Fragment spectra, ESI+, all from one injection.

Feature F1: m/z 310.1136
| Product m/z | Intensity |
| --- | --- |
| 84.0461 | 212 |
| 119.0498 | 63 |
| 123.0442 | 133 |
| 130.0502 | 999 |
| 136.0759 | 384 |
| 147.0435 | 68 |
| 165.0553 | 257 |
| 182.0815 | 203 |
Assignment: Best ion formula, uncertain: C11H20NO9+. Retention 21 s.
Peak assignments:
- 182.0815 C9H12NO3+
- 165.0553 C9H9O3+
- 147.0435 C9H7O2+
- 136.0759 C8H10NO+
- 130.0502 C5H8NO3+
- 123.0442 C7H7O2+
- 119.0498 C8H7O+
Candidates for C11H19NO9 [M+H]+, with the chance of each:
- 10% NC(CCC(=O)OC1OC(CO)C(O)C(O)C1O)C(=O)O
- 9% O=C(O)CCC(NC1OC(CO)C(O)C(O)C1O)C(=O)O
- 81% none of these

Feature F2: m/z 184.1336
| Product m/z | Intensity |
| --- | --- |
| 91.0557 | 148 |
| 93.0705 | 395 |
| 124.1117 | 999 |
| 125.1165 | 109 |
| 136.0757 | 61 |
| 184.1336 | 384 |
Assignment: C10H18NO2+; most likely C10H17NO2 as [M+H]+. No structure assigned. Retention 28 s.
Peak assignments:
- 184.1336 C10H18NO2+ precursor
- 136.0757 C8H10NO+ loss of C2H8O
- 124.1117 C8H14N+ loss of C2H4O2
- 93.0705 C7H9+ loss of C3H9NO2
Candidates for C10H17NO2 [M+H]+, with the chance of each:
- 12% O-acetyltropine, CC(=O)OC1CC2CCC(C1)N2C
- 88% none of these

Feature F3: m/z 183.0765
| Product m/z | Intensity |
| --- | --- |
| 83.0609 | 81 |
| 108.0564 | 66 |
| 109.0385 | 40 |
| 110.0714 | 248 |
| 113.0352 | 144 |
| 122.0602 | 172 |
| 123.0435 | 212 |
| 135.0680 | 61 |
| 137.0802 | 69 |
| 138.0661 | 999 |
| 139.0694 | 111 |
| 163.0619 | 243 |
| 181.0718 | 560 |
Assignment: Best ion formula, uncertain: C8H11N2O3+. A better scan would help confirm this. Retention 39 s.

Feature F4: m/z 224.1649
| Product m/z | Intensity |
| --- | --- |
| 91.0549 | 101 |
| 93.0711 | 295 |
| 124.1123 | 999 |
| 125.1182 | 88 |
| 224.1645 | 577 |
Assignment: [M+H]+ of C13H21NO2; best candidate, uncertain: Tropigline, CC=C(C)C(=O)OC1CC2CCC(C1)N2C. Retention 207 s.
Peak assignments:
- 224.1645 C13H22NO2+ precursor
- 124.1123 C8H14N+
- 91.0549 C7H7+
Candidates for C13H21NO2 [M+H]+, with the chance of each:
- 58% Tropigline, CC=C(C)C(=O)OC1CC2CCC(C1)N2C
- 5% CC=C(C)C(=O)OC12CCCC(CC1)N2C
- 37% none of these

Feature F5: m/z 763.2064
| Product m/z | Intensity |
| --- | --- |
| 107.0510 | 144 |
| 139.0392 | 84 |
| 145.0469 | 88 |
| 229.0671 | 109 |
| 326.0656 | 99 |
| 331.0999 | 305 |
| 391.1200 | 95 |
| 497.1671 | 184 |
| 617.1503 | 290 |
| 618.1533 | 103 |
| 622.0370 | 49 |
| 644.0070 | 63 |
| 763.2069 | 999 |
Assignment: [M+Na]+ of C33H40O19; a weak lead is CC1OC(Oc2c(-c3ccc(O)cc3)oc3cc(OC4OC(CO)C(O)C(O)C4OC4OC(C)C(O)C(O)C4O)cc(O)c3c2=O)C(O)C(O)C1O or something close to it. Likely class: Flavonoids. Retention 231 s.
Peak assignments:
- 763.2069 C33H40NaO19+ precursor
- 497.1671 C23H29O12+
- 331.0999 C12H20NaO9+
- 145.0469 C4H10NaO4+
- 139.0392 C7H7O3+
Candidates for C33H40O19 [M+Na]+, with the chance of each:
- 17% CC1OC(Oc2c(-c3ccc(O)cc3)oc3cc(OC4OC(CO)C(O)C(O)C4OC4OC(C)C(O)C(O)C4O)cc(O)c3c2=O)C(O)C(O)C1O
- 8% Kaempferol-3-Glucoside-2''-Rhamnoside-7-Rhamnoside, CC1OC(Oc2cc(O)c3c(=O)c(OC4OC(CO)C(O)C(O)C4OC4OC(C)C(O)C(O)C4O)c(-c4ccc(O)cc4)oc3c2)C(O)C(O)C1O
- 5% CC1OC(OCC2OC(Oc3c(-c4ccc(O)cc4)oc4cc(C5OC(CO)C(O)C(O)C5O)cc(O)c4c3=O)C(O)C(O)C2O)C(O)C(O)C1O
- 5% Grosvenorine, CC1OC(Oc2c(-c3ccc(O)cc3)oc3cc(OC4OC(C)C(O)C(O)C4OC4OC(CO)C(O)C(O)C4O)cc(O)c3c2=O)C(O)C(O)C1O
- 65% none of these

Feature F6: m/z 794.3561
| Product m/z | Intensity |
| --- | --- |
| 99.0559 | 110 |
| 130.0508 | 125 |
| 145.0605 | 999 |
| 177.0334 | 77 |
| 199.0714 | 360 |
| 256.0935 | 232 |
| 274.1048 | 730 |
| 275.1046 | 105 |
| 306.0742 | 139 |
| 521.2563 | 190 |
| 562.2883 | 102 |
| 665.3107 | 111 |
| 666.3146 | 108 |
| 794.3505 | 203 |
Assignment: By mass alone: 145.0605 C5H9N2O3+, 99.0559 C4H7N2O+. No confident formula. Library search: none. Retention 255 s.

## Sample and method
Source given for the study: food metagenome
Acquired on: maXis
Study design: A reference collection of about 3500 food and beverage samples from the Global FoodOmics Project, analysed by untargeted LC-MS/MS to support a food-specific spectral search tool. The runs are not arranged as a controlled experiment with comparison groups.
Extract: ethanol
Material: food and beverage
Method: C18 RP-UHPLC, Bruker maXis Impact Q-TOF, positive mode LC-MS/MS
Title: Global Foodomics dataset 3500
Repository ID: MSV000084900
